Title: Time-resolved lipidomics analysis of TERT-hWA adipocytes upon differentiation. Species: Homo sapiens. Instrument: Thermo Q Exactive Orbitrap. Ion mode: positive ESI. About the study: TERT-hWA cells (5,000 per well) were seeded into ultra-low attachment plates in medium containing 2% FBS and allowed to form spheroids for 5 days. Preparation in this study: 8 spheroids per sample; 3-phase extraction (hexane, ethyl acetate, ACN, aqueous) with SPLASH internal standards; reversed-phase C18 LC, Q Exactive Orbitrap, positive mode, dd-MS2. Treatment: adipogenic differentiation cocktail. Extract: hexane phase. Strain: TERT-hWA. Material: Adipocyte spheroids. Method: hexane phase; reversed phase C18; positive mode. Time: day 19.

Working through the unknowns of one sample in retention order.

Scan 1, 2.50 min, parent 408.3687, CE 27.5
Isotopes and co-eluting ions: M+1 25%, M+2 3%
S [> 30 %]: 89.060	133.086	164.921	195.123 [C8H19O5+]	251.047
M [5–30 %]: 80.949	83.104	90.977	97.006	97.009	107.071 [C4H11O3+]	127.084	130.164	132.954	149.118 [C7H17O3+]	151.097 [C6H15O4+]	177.112	222.880	224.876	231.899	311.105	364.189
Result: Ion formula probably C22H50NO5+. (p = 0.64).
Possible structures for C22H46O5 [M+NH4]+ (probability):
- 2-[2-[2-(2-tetradecoxyethoxy)ethoxy]ethoxy]ethanol, CCCCCCCCCCCCCCOCCOCCOCCOCCO, p=39%
- CCCCCCCCCCCCC(C)OCCOCCOCCOCCO (in silico), p=3%
- not listed, p=58%

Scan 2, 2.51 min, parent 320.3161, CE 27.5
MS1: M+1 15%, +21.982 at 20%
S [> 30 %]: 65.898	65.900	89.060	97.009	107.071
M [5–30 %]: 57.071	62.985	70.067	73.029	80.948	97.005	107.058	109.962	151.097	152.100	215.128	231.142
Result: Ion formula probably C18H42NO3+. A better scan would help confirm this. Much of the strong signal is not assigned to this ion.

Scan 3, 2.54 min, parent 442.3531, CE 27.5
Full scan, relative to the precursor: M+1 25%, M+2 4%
S [> 30 %]: 66.027	89.060	97.008	121.065 [C8H9O+]	133.086	165.092 [C10H13O2+]	271.155 [C14H23O5+ loss of C11H25N]
M [5–30 %]: 71.086 [C5H11+]	80.949	85.102 [C6H13+]	90.977	107.967	117.982	122.068	139.075 [C8H11O2+]	164.921	178.001	203.147	209.118 [C12H17O3+]	271.141	272.927	306.853
Result: Likely formula C25H44O5 ([M+NH4]+, ion C25H48NO5+). (p = 0.89)

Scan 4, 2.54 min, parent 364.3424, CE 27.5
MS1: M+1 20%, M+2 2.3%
S [> 30 %]: 89.060	151.097 [C6H15O4+]	164.921	306.852
M [5–30 %]: 57.071 [C4H9+]	69.071 [C5H9+]	71.086 [C5H11+]	80.949	82.946	90.063	90.977	97.007	107.071 [C4H11O3+]	133.086	134.090	149.117 [C7H17O3+]	180.895	195.123	196.127	252.051	301.748	333.685
Result: [M+NH4]+ of C20H42O4; a weak lead is 2-[2-(2-tetradecoxyethoxy)ethoxy]ethanol, CCCCCCCCCCCCCCOCCOCCOCCO or something close to it. (p = 0.58).
Possible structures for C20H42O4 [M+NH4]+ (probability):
- 2-[2-(2-tetradecoxyethoxy)ethoxy]ethanol, CCCCCCCCCCCCCCOCCOCCOCCO, p=58%
- not listed, p=42%

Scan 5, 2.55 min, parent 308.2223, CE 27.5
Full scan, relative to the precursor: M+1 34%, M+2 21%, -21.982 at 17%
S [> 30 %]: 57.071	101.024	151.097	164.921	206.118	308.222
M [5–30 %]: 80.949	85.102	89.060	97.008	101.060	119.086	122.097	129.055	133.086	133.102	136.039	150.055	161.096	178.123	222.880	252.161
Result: Precursor loses C4H8 to 252.161. Low-mass fragments fit 133.102 C10H13+, 133.086 C6H13O3+, 129.055 C6H9O3+, 122.097 C8H12N+, 119.086 C9H11+, 101.060 C5H9O2+, 101.024 C4H5O3+, 89.060 C4H9O2+, 85.102 C6H13+. Formula: undetermined. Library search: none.

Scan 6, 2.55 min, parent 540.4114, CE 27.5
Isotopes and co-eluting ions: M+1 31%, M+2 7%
S [> 30 %]: 89.060 [C4H9O2+]	117.055 [C5H9O3+]	133.086 [C6H13O3+]
M [5–30 %]: 59.050 [C3H7O+]	71.086 [C5H11+]	97.008	149.118 [C7H17O3+]	161.081 [C7H13O4+]	177.113 [C8H17O4+]	276.783	278.894	355.196	457.091
W [≤ 5 %]: 80.948	81.899	90.977	225.264	291.727	418.032	453.020	502.738	519.573
Result: Likely CCCCCCCCCCCCOCCOCCOCCOCCOCCOCCOCC(=O)OC or a close isomer (C27H54O9, [M+NH4]+). Likely class: Carboxylic acids and derivatives. (p = 0.72).
Possible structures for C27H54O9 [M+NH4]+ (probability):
- CCCCCCCCCCCCOCCOCCOCCOCCOCCOCCOCC(=O)OC, p=72%
- not listed, p=28%

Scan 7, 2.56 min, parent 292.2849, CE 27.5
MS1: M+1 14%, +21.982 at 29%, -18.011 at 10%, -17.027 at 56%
S [> 30 %]: 66.077	89.060	107.071 [C4H11O3+ loss of C12H27N]	164.921
M [5–30 %]: 57.071 [C4H9+]	66.075	71.086 [C5H11+]	80.949	82.108	85.102 [C6H13+]	90.977	97.006	167.128	227.256	243.828	264.221
Result: Likely formula C16H34O3 ([M+NH4]+, ion C16H38NO3+). Likely class: Organooxygen compounds. (p = 0.84).
Possible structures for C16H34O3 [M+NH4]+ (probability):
- 2-(2-dodecoxyethoxy)ethanol, CCCCCCCCCCCCOCCOCCO, p=48%
- not listed, p=52%

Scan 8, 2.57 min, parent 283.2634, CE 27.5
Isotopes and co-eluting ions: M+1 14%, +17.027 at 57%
S [> 30 %]: 95.086 [C7H11+ loss of C11H24O2]	97.008	164.921	283.264 [precursor]
M [5–30 %]: 57.071 [C4H9+]	69.071 [C5H9+]	80.949	81.071 [C6H9+]	83.086 [C6H11+]	85.102 [C6H13+ loss of C12H22O2]	89.060	97.102 [C7H13+ loss of C11H22O2]	109.102 [C8H13+ loss of C10H22O2]	111.117 [C8H15+ loss of C10H20O2]	114.962	121.102 [C9H13+ loss of C9H22O2]	123.117 [C9H15+ loss of C9H20O2]	133.086	149.133 [C11H17+ loss of C7H18O2]	171.024	173.802	224.876
Result: Likely formula C18H34O2 ([M+H]+, ion C18H35O2+). (p = 0.89)

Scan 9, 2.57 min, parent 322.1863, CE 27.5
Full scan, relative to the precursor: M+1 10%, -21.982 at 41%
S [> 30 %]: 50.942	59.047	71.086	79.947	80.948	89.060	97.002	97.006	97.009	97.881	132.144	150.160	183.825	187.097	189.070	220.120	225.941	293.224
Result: Ion formula probably C14H28NO7+. The call may need more than this one scan. Much of the strong signal is not assigned to this ion.

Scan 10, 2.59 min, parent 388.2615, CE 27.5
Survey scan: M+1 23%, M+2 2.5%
S [> 30 %]: 287.141 [C14H24O4P+ loss of C6H15N]	343.204 [C18H32O4P+ loss of C2H7N]
M [5–30 %]: 66.049	203.047 [C8H12O4P+ loss of C12H27N]	231.078 [C10H16O4P+ loss of C10H23N]	259.110 [C12H20O4P+ loss of C8H19N]
W [≤ 5 %]: 57.071	80.949	97.009	133.086	175.016	291.136	319.168	347.198
Result: Likely formula C20H35O4P ([M+NH4]+, ion C20H39NO4P+). (p = 0.88)

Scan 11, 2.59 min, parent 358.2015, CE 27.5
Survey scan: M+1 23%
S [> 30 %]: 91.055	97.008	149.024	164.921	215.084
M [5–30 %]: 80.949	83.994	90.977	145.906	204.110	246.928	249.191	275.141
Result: Ion formula probably C21H28NO4+. A better scan would help confirm this. Much of the strong signal is not assigned to this ion.

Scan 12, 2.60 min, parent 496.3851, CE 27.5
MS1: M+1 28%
S [> 30 %]: 89.060 [C4H9O2+]	117.055 [C5H9O3+]	133.086 [C6H13O3+]
M [5–30 %]: 57.071 [C4H9+]	59.050 [C3H7O+]	71.086 [C5H11+]	80.948	97.007	107.071 [C4H11O3+]	149.118 [C7H17O3+]	161.081 [C7H13O4+]	164.921	177.113 [C8H17O4+]	283.176 [C12H27O7+]	311.171 [C13H27O8+ loss of C12H27N]
W [≤ 5 %]: 69.071	85.102 [C6H13+]	97.010	102.092	248.922	270.245	453.118
Result: [M+NH4]+ of C25H50O8; a weak lead is CCCCCCCCCCCCOCCOCCOCCOCCOCCOCC(=O)OC or something close to it. Likely class: Carboxylic acids and derivatives. (p = 0.51).
Possible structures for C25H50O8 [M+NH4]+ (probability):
- CCCCCCCCCCCCOCCOCCOCCOCCOCCOCC(=O)OC, p=51%
- not listed, p=49%

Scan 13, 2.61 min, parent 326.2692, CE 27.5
S [> 30 %]: 57.071 [C4H9+]	65.896	71.086 [C5H11+]	80.949	85.102 [C6H13+]	89.060	97.008	98.985	121.065 [C8H9O+]	183.102 [C10H15O3+ loss of C9H21N]
M [5–30 %]: 59.050 [C3H7O+]	82.946	88.076	95.050 [C6H7O+]	115.039 [C5H7O3+]	127.037	159.042	164.921	165.091 [C10H13O2+ loss of C9H23NO]	174.993	243.160
Result: Likely formula C19H32O3 ([M+NH4]+, ion C19H36NO3+). (p = 0.94) The spectrum may be mixed.
Possible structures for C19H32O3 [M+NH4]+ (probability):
- 2-[2-[4-(2-methyloctan-2-yl)phenoxy]ethoxy]ethanol, CCCCCCC(C)(C)c1ccc(OCCOCCO)cc1, p=15%
- 2-[2-(4-nonylphenoxy)ethoxy]ethanol, CCCCCCCCCc1ccc(OCCOCCO)cc1, p=7%
- 2-[2-(4-nonan-2-ylphenoxy)ethoxy]ethanol, CCCCCCCC(C)c1ccc(OCCOCCO)cc1, p=3%
- not listed, p=75%

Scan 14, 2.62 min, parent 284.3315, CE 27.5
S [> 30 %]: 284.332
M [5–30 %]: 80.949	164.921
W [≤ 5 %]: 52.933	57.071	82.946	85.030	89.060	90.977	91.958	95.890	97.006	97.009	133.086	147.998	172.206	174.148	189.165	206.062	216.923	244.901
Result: Low-mass fragments fit 172.206 C11H26N+, 57.071 C4H9+. Formula: undetermined. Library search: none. The spectrum may be mixed.

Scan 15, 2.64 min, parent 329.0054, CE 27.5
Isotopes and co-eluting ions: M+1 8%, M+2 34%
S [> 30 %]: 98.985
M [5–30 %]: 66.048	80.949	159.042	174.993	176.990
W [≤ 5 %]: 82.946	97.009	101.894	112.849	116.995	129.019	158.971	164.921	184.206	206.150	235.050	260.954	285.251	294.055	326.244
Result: Ion formula probably C9H19Cl3O4P+. What was isolated is the M+2 isotope of that ion.
